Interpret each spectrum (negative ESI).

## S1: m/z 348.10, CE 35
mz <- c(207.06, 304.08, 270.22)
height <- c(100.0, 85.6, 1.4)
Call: [M-H]- of C16H19N3O4S; probably Ampicillin, CC1(C)SC2C(NC(=O)C(N)c3ccccc3)C(=O)N2C1C(=O)O or a near isomer. Estimated probability 0.81. Retention time: 13.2 min.
Structure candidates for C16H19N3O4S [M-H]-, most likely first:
- Ampicillin, CC1(C)SC2C(NC(=O)C(N)c3ccccc3)C(=O)N2C1C(=O)O, p=11%
- Penicillin T, CC1(C)SC2C(NC(=O)Cc3ccc(N)cc3)C(=O)N2C1C(=O)O, p=4%
- none of these, p=85%

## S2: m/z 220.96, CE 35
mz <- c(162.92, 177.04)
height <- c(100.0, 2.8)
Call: Composition C8H5Cl2O3-; not identified further. What was isolated is the M+2 isotope of that ion. Retention time: 13.2 min.

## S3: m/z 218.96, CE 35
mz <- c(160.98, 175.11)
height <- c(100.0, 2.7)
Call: Ion formula probably C8H5Cl2O3-. Retention time: 13.3 min.

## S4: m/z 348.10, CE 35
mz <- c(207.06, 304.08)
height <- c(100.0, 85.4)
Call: [M-H]- of C16H19N3O4S; probably Ampicillin, CC1(C)SC2C(NC(=O)C(N)c3ccccc3)C(=O)N2C1C(=O)O or a near isomer. A better scan would help confirm this. Estimated probability 0.75. Retention time: 13.3 min.
Structure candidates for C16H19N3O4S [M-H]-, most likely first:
- Ampicillin, CC1(C)SC2C(NC(=O)C(N)c3ccccc3)C(=O)N2C1C(=O)O, p=16%
- Penicillin T, CC1(C)SC2C(NC(=O)Cc3ccc(N)cc3)C(=O)N2C1C(=O)O, p=3%
- none of these, p=81%

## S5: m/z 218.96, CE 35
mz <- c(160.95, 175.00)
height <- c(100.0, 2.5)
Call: Ion formula probably C8H5Cl2O3-. Retention time: 13.3 min.

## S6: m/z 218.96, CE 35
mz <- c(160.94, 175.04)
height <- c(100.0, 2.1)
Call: Composition C8H5Cl2O3-; not identified further. A better scan would help confirm this. Retention time: 13.4 min.

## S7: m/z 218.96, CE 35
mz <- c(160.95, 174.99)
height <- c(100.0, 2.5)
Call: Composition C8H5Cl2O3-; not identified further. A better scan would help confirm this. Retention time: 13.4 min.

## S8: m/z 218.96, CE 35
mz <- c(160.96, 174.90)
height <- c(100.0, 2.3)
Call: Ion C8H5Cl2O3-, likely [M-H]- of C8H6Cl2O3; structure open. Estimated probability 0.77. Retention time: 13.5 min.
Structure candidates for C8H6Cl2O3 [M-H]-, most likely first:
- 2,4-Dichlorophenoxyacetic acid, O=C(O)COc1ccc(Cl)cc1Cl, p=7%
- 3,4-dichlorophenoxyacetic acid, O=C(O)COc1ccc(Cl)c(Cl)c1, p=7%
- none of these, p=86%

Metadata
Listed for the study as a whole: Jatropha curcas, blank sample
MS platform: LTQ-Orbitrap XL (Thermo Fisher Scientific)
Run details: isolate: KDRI2022_SE15_JC0001; tissue: fruit; dev stage: stage 1 (female flower-buds); organism: Jatropha curcas
Project: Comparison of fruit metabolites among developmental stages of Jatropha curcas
